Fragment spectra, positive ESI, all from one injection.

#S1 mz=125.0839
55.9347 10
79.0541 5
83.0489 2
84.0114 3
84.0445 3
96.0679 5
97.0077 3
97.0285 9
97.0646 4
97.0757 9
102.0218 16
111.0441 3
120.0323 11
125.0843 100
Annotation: Small ions: 97.0646 C6H9O+, 84.0445 C4H6NO+, 83.0489 C5H7O+, 79.0541 C6H7+. Possible markers: 84.0445 (glutamate or glutamine fragment). Retention 8.3 min.

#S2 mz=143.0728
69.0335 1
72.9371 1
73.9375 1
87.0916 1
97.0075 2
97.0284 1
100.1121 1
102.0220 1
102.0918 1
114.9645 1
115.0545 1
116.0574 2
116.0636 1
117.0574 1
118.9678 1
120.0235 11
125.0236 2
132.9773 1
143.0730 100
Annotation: Small ions: 115.0545 C9H7+. Retention 8.3 min.

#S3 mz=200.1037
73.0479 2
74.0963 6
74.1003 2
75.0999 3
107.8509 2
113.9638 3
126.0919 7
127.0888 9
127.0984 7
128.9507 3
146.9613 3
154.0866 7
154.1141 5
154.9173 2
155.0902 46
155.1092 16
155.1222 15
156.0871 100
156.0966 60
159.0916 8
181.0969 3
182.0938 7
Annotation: Small ions: 159.0916 C10H11N2+, 154.0866 C8H12NO2+, 74.0963 C4H12N+. Retention 8.3 min.

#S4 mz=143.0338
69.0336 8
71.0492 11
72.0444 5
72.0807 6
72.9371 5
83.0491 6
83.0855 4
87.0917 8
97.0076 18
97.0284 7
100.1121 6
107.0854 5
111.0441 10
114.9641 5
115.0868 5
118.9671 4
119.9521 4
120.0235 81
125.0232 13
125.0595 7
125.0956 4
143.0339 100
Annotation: Likely formula C6H6O4 ([M+H]+, ion C6H7O4+). Retention 8.4 min.

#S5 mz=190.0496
64.9931 2
88.0756 3
89.0394 2
117.1412 2
121.9015 2
136.0509 3
149.0230 5 C8H5O3+ (C2H3N lost)
162.0549 53 C9H8NO2+ (CO lost)
167.0551 4
172.0975 3
190.0498 100 C10H8NO3+ (precursor)
Annotation: Ion formula probably C10H8NO3+. Confidence 0.73. Retention 8.6 min.

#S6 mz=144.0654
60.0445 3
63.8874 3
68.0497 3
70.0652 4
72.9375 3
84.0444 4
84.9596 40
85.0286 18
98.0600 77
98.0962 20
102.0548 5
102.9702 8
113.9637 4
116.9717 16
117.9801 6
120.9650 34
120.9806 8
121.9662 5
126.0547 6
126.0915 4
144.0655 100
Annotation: The ion is C6H10NO3+. Retention 8.6 min.

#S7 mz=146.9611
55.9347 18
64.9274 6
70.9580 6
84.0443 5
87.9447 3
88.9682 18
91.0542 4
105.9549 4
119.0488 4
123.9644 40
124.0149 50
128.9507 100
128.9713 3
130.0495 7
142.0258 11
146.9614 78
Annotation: Neutral losses: H2O to 128.9507. Retention 8.7 min.

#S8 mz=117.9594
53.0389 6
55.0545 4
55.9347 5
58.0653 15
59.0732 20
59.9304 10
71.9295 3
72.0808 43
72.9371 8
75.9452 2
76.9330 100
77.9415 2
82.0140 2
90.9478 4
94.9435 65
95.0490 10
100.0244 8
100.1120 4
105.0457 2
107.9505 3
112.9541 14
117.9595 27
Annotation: Reads as inorganic or metal-containing ion. Confidence 0.80. Retention 8.7 min.

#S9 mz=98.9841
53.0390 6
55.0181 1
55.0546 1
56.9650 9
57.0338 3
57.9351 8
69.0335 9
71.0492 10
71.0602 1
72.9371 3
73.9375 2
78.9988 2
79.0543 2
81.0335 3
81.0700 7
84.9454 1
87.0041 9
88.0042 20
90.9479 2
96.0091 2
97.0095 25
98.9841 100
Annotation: Ion formula probably H4O4P+. May be an in-source fragment. Retention 8.7 min.

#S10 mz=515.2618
153.0025 1
182.0578 12 C10H9NNaO+
195.0757 1
210.0321 2
210.0523 48 C11H9NNaO2+
268.1534 1
269.1258 100 C14H18N2NaO2+
269.1556 2
289.9458 1
308.3520 1
328.0009 1
350.9182 1
515.2635 1 C28H36N4NaO4+ (precursor)
Annotation: Ion formula probably C28H36N4NaO4+. Confidence 0.53. Retention 8.7 min.

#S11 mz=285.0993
58.0696 3
63.0066 3
138.9987 4
181.8343 4
198.0315 26 C10H9KNO+ (C4H9NO lost)
226.0261 100 C11H9KNO2+ (C3H9N lost)
237.2835 4
267.7108 4
285.0998 82 C14H18KN2O2+ (precursor)
Annotation: Ion formula probably C14H18KN2O2+. Another ion of the same compound would help confirm this. Confidence 0.90. Retention 8.7 min.

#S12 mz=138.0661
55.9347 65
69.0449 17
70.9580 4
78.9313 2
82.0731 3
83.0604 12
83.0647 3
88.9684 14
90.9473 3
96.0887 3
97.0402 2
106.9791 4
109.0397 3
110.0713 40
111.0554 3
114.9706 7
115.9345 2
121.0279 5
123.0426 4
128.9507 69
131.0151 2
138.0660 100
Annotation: The ion is C6H8N3O+. This scan alone may not settle the call. Retention 8.9 min.

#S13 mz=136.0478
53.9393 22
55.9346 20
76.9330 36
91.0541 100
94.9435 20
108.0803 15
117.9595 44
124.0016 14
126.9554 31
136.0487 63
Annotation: No confident match or formula. Retention 9.0 min.

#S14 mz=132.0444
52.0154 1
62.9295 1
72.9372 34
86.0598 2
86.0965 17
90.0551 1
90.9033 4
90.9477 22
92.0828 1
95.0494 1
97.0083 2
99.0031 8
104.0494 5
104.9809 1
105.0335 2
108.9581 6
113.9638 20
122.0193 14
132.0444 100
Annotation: Ion formula probably C8H6NO+. May be an in-source fragment. Retention 9.1 min.

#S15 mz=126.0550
56.9651 7
71.9518 2
74.0381 1
80.0494 100 C5H6N+ (CH2O2 lost)
81.0329 1
84.0443 7 C4H6NO+ (C2H2O lost)
84.9375 1
84.9596 65
98.0599 4 C5H8NO+ (CO lost)
102.9480 3
102.9562 3
102.9703 16
108.0443 3
120.9809 7
126.0547 38 C6H8NO2+ (precursor)
Annotation: Likely formula C6H7NO2 ([M+H]+, ion C6H8NO2+). Confidence 0.71. Retention 9.3 min.

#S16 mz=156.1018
55.0546 2
67.0543 15 C5H7+ (C3H7NO2 lost)
72.9372 9
73.9376 4
90.9478 9
91.9485 3
93.0699 7 C7H9+ (CH5NO2 lost)
95.0855 21 C7H11+ (CH3NO2 lost)
105.0728 5
110.0713 5
111.0801 5 C7H11O+ (CH3NO lost)
113.9638 9
114.0548 3
114.0666 2
114.9661 5
131.9743 6
132.9762 7
133.1041 4
139.0753 100 C8H11O2+ (NH3 lost)
150.9693 5
156.1019 31 C8H14NO2+ (precursor)
Annotation: The ion is C8H14NO2+. This scan alone may not settle the call. Confidence 0.96. Retention 9.5 min.

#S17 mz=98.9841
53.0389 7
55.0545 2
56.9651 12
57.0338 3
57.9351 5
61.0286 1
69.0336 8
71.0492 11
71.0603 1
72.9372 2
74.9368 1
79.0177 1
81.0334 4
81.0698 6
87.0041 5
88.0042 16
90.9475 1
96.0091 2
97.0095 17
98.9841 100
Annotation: Not annotated. Retention 9.6 min.

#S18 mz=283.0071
94.9527 3
143.0723 6
195.9761 4
223.9703 54 C9H7BrNO+ (C2H5NO lost)
237.0011 4
265.9807 100 C11H9BrNO2+ (NH3 lost)
Annotation: [M+H]+ of C11H11BrN2O2; a weak lead is 5-Bromo-tryptophan, NC(Cc1c[nH]c2ccc(Br)cc12)C(=O)O or something close to it. Class: Indoles and derivatives. Confidence 0.51. Retention 10.0 min.
Chance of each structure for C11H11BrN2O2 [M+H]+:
  5-Bromo-tryptophan, NC(Cc1c[nH]c2ccc(Br)cc12)C(=O)O: 0.22
  2-amino-3-(6-bromo-1H-indol-3-yl)propanoic acid, NC(Cc1c[nH]c2cc(Br)ccc12)C(=O)O: 0.18
  not listed: 0.60

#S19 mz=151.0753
55.0546 3 C4H7+ (C5H4O2 lost)
67.0544 5 C5H7+ (C4H4O2 lost)
79.0541 4 C6H7+ (C3H4O2 lost)
81.0700 7 C6H9+ (C3H2O2 lost)
95.0854 24 C7H11+ (C2O2 lost)
100.0243 7
105.0032 3
105.0698 10 C8H9+ (CH2O2 lost)
107.0853 3 C8H11+ (CO2 lost)
109.0647 12 C7H9O+ (C2H2O lost)
118.0349 6
123.0804 21 C8H11O+ (CO lost)
128.0192 27
132.9234 2
133.0647 22 C9H9O+ (H2O lost)
146.0293 5
151.0753 100 C9H11O2+ (precursor)
Annotation: The ion is C9H11O2+. Confidence 1.00. Retention 10.3 min.

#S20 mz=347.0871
106.8975 2
133.9008 2
222.0550 9 C14H8NO2+
245.2595 2
251.0574 100 C15H9NO3+•
256.0596 3
269.0680 3
283.0829 2
297.0505 5 C15H9N2O5+ (CH6O2 lost)
315.0602 16 C15H11N2O6+ (CH4O lost)
329.0757 2
347.0871 26 C16H15N2O7+ (precursor)
Annotation: [M+H]+ of C16H14N2O7; a weak lead is COC(=O)c1c(C)nc(CO)c(C(=O)O)c1-c1ccccc1[N+](=O)[O-] or something close to it. Class: Benzene and substituted derivatives. Confidence 0.52. Retention 11.0 min.
Chance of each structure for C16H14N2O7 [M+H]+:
  COC(=O)c1c(C)nc(CO)c(C(=O)O)c1-c1ccccc1[N+](=O)[O-]: 0.35
  COC(=O)c1c(C)nc(CO)c(C(=O)O)c1-c1cccc([N+](=O)[O-])c1 (in silico): 0.04
  not listed: 0.61

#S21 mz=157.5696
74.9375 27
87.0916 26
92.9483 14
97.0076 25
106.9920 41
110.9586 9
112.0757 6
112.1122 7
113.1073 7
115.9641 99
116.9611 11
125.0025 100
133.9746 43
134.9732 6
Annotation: Unknown. Retention 11.2 min.

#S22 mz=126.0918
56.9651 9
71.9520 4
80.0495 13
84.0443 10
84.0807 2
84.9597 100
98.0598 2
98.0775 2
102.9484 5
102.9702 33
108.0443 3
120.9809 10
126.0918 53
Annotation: Neutral losses: C3H6 to 84.0443, C2H6O to 80.0495. Small ions: 84.0443 C4H6NO+, 80.0495 C5H6N+. Retention 11.3 min.

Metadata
Species: Homo sapiens
Material: plasma (reference material SRM 1950)
Method: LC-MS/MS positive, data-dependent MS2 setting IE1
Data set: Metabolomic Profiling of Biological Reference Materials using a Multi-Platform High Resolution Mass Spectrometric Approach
